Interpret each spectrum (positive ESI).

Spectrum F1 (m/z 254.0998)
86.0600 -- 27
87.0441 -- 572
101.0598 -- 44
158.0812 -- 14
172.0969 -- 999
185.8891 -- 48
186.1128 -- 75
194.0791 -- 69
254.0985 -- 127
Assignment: Tentatively 2-[acetyl(2-acetyloxyethyl)amino]ethyl acetate, CC(=O)OCCN(CCOC(C)=O)C(C)=O (C10H17NO5, [M+Na]+). Retention time: 7.7 min.
Possible structures for C10H17NO5 [M+Na]+ (probability): 65% 2-[acetyl(2-acetyloxyethyl)amino]ethyl acetate, CC(=O)OCCN(CCOC(C)=O)C(C)=O; 35% not listed

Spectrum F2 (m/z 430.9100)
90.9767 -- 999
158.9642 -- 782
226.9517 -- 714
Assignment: Likely inorganic or metal-containing ion. Retention time: 7.7 min.

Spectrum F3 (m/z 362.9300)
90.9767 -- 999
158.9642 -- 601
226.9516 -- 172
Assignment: Likely salt cluster ion: C2H9O10SNa6+. Retention time: 7.7 min.

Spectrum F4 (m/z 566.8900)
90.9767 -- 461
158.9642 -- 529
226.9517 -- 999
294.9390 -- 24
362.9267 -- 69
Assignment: Likely inorganic or metal-containing ion. Retention time: 7.7 min.

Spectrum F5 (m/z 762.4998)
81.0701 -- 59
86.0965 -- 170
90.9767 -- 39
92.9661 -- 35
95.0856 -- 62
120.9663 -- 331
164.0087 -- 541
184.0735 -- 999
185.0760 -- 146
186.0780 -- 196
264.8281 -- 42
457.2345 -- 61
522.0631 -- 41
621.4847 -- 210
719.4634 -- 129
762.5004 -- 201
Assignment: Best ion formula, uncertain: C41H74NNaO8P+. A better scan would help confirm this. Retention time: 7.7 min.

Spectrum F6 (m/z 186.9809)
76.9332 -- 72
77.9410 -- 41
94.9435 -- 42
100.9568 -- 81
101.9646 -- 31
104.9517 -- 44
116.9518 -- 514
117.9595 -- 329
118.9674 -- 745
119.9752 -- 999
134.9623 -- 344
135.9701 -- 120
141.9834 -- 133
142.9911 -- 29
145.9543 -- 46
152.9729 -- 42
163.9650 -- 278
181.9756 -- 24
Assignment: Likely inorganic or metal-containing ion. Retention time: 7.7 min.

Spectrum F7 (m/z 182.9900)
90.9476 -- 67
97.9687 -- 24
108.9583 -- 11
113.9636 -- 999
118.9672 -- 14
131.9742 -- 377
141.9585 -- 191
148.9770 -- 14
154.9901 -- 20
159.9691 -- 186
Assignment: Likely inorganic or metal-containing ion. Retention time: 7.8 min.

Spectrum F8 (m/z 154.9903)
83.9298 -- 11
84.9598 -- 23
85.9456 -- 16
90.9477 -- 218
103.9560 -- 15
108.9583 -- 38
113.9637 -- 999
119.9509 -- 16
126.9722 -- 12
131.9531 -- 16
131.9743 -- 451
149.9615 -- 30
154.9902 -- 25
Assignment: Likely inorganic or metal-containing ion. Retention time: 7.8 min.

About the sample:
Species: Zea mays, Bacillus subtilis
Mass spectrometer: Q-Exactive
Preparation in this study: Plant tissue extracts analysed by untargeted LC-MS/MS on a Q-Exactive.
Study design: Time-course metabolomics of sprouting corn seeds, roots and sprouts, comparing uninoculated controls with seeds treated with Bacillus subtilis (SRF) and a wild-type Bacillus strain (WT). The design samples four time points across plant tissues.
Material: root
Time: time point T4
Data set: Corn Time Laps II
Accession: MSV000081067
